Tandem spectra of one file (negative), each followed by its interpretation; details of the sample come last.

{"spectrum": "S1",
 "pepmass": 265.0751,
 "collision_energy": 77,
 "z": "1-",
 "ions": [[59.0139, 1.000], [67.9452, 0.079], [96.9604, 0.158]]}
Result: Tentative composition C10H17O6S-. Estimated probability 0.81. Observed at 4.7 min.

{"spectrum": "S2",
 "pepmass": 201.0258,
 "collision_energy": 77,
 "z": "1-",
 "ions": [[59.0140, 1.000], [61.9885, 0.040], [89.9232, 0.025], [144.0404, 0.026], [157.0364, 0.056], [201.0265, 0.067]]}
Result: Tentative formulas, best first: C5H13O4S2- (57% of fragment height). Observed at 4.7 min.

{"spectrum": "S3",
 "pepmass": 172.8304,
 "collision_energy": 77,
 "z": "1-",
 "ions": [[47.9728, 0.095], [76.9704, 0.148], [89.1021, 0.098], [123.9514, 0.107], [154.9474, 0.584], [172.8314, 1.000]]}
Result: Likely inorganic or metal-containing ion. Estimated probability 0.80. Observed at 4.7 min.

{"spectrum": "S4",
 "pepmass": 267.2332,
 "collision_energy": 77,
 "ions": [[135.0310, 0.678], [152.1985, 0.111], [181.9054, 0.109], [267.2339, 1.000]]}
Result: Tentative composition C17H31O2-. Observed at 4.7 min.

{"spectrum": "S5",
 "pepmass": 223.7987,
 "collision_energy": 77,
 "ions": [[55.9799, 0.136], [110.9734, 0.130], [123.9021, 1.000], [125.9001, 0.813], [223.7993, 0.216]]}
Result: Likely inorganic or metal-containing ion. Estimated probability 0.65. Observed at 4.7 min.

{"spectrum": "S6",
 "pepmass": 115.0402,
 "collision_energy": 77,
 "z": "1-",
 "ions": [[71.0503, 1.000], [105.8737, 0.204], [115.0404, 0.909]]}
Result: Losses from the precursor: CO2 to 71.0503. C5H7O3-; most likely C5H8O3 as [M-H]-. No structure assigned. A better scan would help confirm this. Estimated probability 0.83. Observed at 4.7 min.
Ranked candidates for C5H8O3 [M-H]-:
- 4-hydroxypent-2-enoic acid, CC(O)C=CC(=O)O (12%)
- alpha-Ketoisovaleric acid, CC(C)C(=O)C(=O)O (7%)
- 3-hydroxypent-2-enoic acid, CCC(O)=CC(=O)O (7%)
- none of these (74%)

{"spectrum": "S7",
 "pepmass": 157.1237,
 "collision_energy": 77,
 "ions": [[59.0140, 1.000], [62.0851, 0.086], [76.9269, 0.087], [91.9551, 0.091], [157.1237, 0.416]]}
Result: C9H17O2-; most likely C9H18O2 as [M-H]-. No structure assigned. Estimated probability 0.83. The spectrum may be mixed. Observed at 4.7 min.
Ranked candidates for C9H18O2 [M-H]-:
- Heptyl acetate, CCCCCCCOC(C)=O (28%)
- none of these (72%)

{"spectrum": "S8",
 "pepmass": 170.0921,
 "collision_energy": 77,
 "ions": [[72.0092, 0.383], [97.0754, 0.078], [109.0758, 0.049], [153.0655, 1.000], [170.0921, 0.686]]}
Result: Losses from the precursor: NH3 to 153.0655. Observed at 4.7 min.

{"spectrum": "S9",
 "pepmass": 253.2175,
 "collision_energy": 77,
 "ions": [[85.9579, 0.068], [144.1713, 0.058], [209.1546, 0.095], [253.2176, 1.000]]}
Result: Tentatively the lipid FA 16:1 (C16H30O2, [M-H]-). Observed at 4.7 min.

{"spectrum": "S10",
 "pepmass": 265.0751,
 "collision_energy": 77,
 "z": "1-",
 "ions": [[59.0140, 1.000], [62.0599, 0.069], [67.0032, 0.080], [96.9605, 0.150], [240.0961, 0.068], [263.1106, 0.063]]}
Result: Tentative composition C10H17O6S-. Estimated probability 0.60. Observed at 4.7 min.

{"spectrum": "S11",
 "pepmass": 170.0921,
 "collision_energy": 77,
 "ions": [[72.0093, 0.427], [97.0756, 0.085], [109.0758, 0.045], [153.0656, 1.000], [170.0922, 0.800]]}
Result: Losses from the precursor: NH3 to 153.0656. Observed at 4.8 min.

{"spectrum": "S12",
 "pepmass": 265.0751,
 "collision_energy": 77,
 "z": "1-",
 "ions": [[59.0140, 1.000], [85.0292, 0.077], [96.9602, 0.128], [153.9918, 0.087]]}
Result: C10H17O6S-; most likely C10H18O6S as [M-H]-. No structure assigned. A better scan would help confirm this. Estimated probability 0.72. Observed at 4.8 min.

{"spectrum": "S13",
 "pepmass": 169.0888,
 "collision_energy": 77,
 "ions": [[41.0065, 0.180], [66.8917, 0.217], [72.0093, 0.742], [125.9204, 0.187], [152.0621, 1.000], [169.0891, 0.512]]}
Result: Losses from the precursor: NH3 to 152.0621. The spectrum may be mixed. Observed at 4.8 min.

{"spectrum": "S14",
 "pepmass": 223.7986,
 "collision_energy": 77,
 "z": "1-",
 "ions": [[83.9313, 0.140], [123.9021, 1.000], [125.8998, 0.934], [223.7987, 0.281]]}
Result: Likely inorganic or metal-containing ion. A better scan would help confirm this. Estimated probability 0.78. Observed at 4.8 min.

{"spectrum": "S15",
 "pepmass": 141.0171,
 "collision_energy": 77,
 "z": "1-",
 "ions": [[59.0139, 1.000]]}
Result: Tentative composition C4H6NaO4-. This ion alone may not settle the call. Estimated probability 0.79. Observed at 4.8 min.

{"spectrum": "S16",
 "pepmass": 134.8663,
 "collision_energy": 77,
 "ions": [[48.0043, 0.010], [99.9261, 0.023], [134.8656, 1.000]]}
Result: Likely inorganic or metal-containing ion. A better scan would help confirm this. Estimated probability 0.78. Observed at 4.8 min.

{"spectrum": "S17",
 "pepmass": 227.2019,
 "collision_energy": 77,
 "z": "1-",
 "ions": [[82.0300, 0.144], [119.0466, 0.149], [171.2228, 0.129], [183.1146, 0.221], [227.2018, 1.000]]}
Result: Composition C14H27O2-; not identified further. The spectrum may be mixed. Observed at 4.8 min.

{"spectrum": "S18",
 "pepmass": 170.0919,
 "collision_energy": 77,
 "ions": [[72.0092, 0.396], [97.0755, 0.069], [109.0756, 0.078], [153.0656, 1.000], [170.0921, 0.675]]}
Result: Losses from the precursor: NH3 to 153.0656. Observed at 4.8 min.

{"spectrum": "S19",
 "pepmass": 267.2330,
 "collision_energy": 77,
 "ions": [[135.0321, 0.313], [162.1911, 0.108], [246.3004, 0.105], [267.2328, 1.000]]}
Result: Tentative composition C17H31O2-. Observed at 4.8 min.

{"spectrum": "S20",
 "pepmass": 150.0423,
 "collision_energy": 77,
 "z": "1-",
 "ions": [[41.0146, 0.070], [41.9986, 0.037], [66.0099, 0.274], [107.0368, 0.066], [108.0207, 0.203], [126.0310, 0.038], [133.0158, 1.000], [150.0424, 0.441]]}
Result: Losses from the precursor: NH3 to 133.0158. Fragment formulas: 108.0207 C4H2N3O-, 107.0368 C4H3N4-. [M-H]- of C5H5N5O, probably guanine, Nc1nc(O)c2[nH]cnc2n1. Class: Imidazopyrimidines. Estimated probability 0.90. Observed at 4.8 min.
Ranked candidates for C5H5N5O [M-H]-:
- guanine, Nc1nc(O)c2[nH]cnc2n1 (90%)
- none of these (10%)

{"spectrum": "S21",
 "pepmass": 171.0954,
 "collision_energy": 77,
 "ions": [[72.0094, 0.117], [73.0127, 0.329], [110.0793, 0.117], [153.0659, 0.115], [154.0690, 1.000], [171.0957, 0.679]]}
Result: Losses from the precursor: NH3 to 154.0690. Observed at 4.8 min.

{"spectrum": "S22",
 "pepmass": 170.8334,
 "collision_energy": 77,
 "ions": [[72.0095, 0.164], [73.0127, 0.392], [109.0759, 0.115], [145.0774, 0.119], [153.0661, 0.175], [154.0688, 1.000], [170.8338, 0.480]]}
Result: No confident match or formula. The spectrum may be mixed. Observed at 4.9 min.

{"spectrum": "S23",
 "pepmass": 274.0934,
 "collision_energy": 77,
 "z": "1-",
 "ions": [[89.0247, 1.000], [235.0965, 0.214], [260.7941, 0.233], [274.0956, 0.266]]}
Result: C11H16NO7-; most likely C11H17NO7 as [M-H]-. No structure assigned. Estimated probability 0.74. Observed at 4.9 min.
Ranked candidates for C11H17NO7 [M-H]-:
- CC(O)=NC1C2OCC(O2)C(O)C1OC(C)C(=O)O (48%)
- CC(=O)NC1C2COC(O2)C(O)C1OC(C)C(=O)O (6%)
- none of these (46%)

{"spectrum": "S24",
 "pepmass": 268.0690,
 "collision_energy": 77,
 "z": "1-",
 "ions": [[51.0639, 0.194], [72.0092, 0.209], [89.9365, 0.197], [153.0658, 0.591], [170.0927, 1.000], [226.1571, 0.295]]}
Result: Losses from the precursor: H3PO4 to 170.0927. Observed at 4.9 min.

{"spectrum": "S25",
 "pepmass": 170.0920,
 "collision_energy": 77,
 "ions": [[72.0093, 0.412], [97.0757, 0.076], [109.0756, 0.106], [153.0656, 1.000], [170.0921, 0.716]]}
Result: Losses from the precursor: NH3 to 153.0656. Observed at 4.9 min.

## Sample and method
Instrument: Thermo Orbitrap Exploris 240
Preparation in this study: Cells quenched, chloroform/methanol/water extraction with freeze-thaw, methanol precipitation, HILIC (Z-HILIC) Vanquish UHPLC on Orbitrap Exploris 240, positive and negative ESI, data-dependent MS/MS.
Run type: pooled QC
Run details: material: Bacterial cells
Title: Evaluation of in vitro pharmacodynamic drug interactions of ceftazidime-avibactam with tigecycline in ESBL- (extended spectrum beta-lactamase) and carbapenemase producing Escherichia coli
